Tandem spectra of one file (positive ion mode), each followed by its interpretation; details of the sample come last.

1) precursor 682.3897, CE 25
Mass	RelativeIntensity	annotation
70.065	18	C4H8N+
72.081	22	C4H10N+
83.049	4	C5H7O+
115.087	6	C5H11N2O+
123.134	6
129.102	9	C6H13N2O+
157.097	7	C7H13N2O2+
157.998	6
202.977	5
213.124	100	C10H17N2O3+
240.135	8	C11H18N3O3+
258.145	17	C11H20N3O4+
282.007	7
286.140	23	C12H20N3O5+
296.172	11
352.199	14
364.805	5
396.066	5
416.033	5
470.273	22	C20H36N7O6+
470.731	5
508.940	5
573.381	5
595.310	10	C27H43N6O9+ (C3H9N3 lost)
682.389	64	precursor
Identity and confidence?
C30H52N9O9+; most likely C30H51N9O9 as [M+H]+. No structure assigned. Confidence 0.86.

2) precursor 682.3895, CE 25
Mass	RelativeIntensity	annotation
70.065	11	C4H8N+
72.081	5	C4H10N+
114.066	6	C4H8N3O+
130.065	4	C9H8N+
141.102	6	C7H13N2O+
169.097	9	C8H13N2O2+
183.850	4
213.124	100	C10H17N2O3+
240.135	16	C11H18N3O3+
258.145	9	C11H20N3O4+
282.008	9
286.141	17
294.008	4
296.172	7	C13H22N5O3+
310.177	5	C15H24N3O4+
311.172	7	C14H23N4O4+
312.174	5
342.131	20
343.131	5	C19H15N6O+
352.199	10
382.209	5
398.020	5
413.164	5
416.032	5
430.926	4
470.273	40	C20H36N7O6+
486.226	4
507.854	4
595.311	6	C27H43N6O9+ (C3H9N3 lost)
682.389	98	precursor
What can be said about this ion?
C30H52N9O9+; most likely C30H51N9O9 as [M+H]+. No structure assigned. Confidence 0.83.

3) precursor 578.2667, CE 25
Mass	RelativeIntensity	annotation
85.925	5
87.044	5	C4H7O2+
89.060	25	C4H9O2+
102.135	4
103.039	48	C4H7O3+
103.070	4
114.066	5
130.066	6
131.070	8	C6H11O3+
133.086	34	C6H13O3+
147.066	6	C6H11O4+
152.131	5
175.097	4	C8H15O4+
177.112	15	C8H17O4+
178.226	4
188.215	4
207.123	6	C9H19O5+
235.118	6	C10H19O6+
257.070	12
260.926	4
273.070	9
285.345	4
339.202	7	C15H31O8+
385.208	100	C16H33O10+
437.235	4
578.269	17	precursor
What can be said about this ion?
C22H44NO16+; most likely C22H40O16 as [M+NH4]+. No structure assigned. Class: Organooxygen compounds. A better scan would help confirm this. Confidence 0.92.
Candidates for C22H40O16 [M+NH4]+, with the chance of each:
  O=C(COCCOCCOCCOCCOCCOCCOCCO)OC1OC(C(=O)O)C(O)C(O)C1O (in silico): 0.13
  other: 0.87

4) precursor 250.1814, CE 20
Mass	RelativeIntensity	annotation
58.065	100	C3H8N+
207.017	5
226.927	5
250.178	20	precursor
Which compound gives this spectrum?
[M+H]+ of C15H23NO2; best candidate, uncertain: N,O-Desmethyltramadol, CN(C)CC1CCCCC1(O)c1cccc(O)c1. Confidence 0.70.
Candidates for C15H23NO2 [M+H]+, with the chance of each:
  N,O-Desmethyltramadol, CN(C)CC1CCCCC1(O)c1cccc(O)c1: 0.70
  other: 0.30

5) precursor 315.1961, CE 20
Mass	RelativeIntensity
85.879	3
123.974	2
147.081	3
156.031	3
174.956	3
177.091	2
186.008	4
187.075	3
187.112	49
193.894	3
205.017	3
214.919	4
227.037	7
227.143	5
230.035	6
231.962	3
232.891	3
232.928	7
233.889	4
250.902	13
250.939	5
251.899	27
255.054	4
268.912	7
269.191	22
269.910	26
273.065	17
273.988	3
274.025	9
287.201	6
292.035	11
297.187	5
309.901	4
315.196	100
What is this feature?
Tentatively CC(C)c1ccc2c(c1)C(=O)CC1C(C)(C(=O)O)CCCC21C or a related isomer (C20H26O3, [M+H]+).

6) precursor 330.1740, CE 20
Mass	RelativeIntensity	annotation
89.060	6
104.089	5
108.860	6
122.027	32	C3H8NO2S+
123.080	10	C8H11O+
123.117	7	C9H15+
141.091	12	C8H13O2+
149.997	6
151.076	11	C9H11O2+
169.086	8	C9H13O3+
173.133	7	C13H17+
177.156	5
178.228	18
181.819	6
188.116	8
191.143	80	C13H19O+
209.154	100	C13H21O2+
241.126	16	C13H21O2S+ (C3H7NO2 lost)
248.864	6
253.107	9
253.143	5	C14H21O4+ (C2H7NS lost)
265.875	9
266.874	24
268.051	6
271.119	11
274.040	10
275.122	6
283.887	5
284.884	11
288.891	9
306.904	7
What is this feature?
Ion formula probably C16H28NO4S+. Confidence 0.65.

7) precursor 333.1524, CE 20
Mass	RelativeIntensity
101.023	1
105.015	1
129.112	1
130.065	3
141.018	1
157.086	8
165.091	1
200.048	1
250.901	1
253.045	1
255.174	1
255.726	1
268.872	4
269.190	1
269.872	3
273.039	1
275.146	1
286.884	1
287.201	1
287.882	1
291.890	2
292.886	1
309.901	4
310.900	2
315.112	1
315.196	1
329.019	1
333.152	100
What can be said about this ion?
Ion formula C13H26NaO8+; adduct and structure open. This ion alone may not settle the call.

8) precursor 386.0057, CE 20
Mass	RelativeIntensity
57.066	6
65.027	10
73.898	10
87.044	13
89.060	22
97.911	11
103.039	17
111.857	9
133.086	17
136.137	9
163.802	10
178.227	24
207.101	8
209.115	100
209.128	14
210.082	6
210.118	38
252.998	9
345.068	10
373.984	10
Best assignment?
Small ions: 133.086 C6H13O3+, 103.039 C4H7O3+, 89.060 C4H9O2+, 87.044 C4H7O2+. Often a marker: 133.086 (polyethylene glycol unit), 89.060 (polyethylene glycol unit); isomers are possible. Formula: undetermined. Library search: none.

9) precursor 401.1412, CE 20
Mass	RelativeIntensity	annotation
225.110	100	C10H18NaO4+
401.143	27	precursor
Annotation?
Ion formula probably C16H26NaO10+. A better scan would help confirm this. Confidence 0.89.

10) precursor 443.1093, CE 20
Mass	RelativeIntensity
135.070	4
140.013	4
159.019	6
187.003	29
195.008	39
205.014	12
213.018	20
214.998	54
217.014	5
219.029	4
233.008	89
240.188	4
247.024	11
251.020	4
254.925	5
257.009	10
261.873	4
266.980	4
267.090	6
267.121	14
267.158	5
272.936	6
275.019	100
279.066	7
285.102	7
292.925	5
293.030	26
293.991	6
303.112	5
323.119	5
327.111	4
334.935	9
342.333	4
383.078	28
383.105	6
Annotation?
Tentative formulas, best first: C21H19N2O9+ (81% of fragment height). If right, neutral C21H18N2O9, [M+H]+. Assuming C21H19N2O9+: fragment formulas: 383.078 C20H15O8+, 303.112 C19H15N2O2+, 293.030 C13H9O8+, 285.102 C19H13N2O+, 279.066 C17H11O4+, 275.019 C13H7O7+, 251.020 C11H7O7+, 247.024 C12H7O6+, 219.029 C11H7O5+. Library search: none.

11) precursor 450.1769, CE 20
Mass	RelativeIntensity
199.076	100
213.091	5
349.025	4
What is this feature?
Tentative formulas, best first: C23H32NO4S2+ (50% of fragment height). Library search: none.

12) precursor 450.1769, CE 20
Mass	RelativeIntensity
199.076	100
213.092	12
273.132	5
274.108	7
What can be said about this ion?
Tentative formulas, best first: C23H32NO4S2+ (61% of fragment height). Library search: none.

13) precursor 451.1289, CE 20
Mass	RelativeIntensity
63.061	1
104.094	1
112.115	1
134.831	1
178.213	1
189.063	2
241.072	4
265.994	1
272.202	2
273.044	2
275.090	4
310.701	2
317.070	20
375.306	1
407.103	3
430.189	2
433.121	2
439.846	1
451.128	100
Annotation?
Tentative formulas, best first: C15H29N2NaO8PS+ (56% of fragment height). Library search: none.

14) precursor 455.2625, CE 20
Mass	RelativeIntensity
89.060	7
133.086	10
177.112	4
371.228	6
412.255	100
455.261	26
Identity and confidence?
Small ions: 133.086 C6H13O3+, 89.060 C4H9O2+. Formula: undetermined. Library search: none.

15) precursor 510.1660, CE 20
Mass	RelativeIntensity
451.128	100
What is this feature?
Formula: undetermined. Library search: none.

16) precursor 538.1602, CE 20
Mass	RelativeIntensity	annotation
70.064	2
74.021	2
77.040	2
96.046	2
147.107	2
152.935	2
220.930	2
228.033	4	C9H10NO4S+
241.072	9
243.220	2
299.060	2	C14H11N4O2S+
362.092	4
404.102	35
447.735	2
482.555	2
486.158	2
520.150	2	C22H26N5O8S+ (H2O lost)
538.160	100	precursor
What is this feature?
C22H28N5O9S+; most likely C22H27N5O9S as [M+H]+. No structure assigned. Confidence 0.73.
Candidates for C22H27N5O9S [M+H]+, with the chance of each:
  CC(=O)NC(CSCc1cc2c(cc1C)nc1c(=O)[nH]c(=O)nc-1n2CC(O)C(O)C(O)CO)C(=O)O (in silico): 0.16
  CC(=O)NC(CSCc1cc2nc3c(=O)[nH]c(=O)nc-3n(CC(O)C(O)C(O)CO)c2cc1C)C(=O)O (in silico): 0.03
  other: 0.81

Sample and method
Study organism: Homo sapiens
Project: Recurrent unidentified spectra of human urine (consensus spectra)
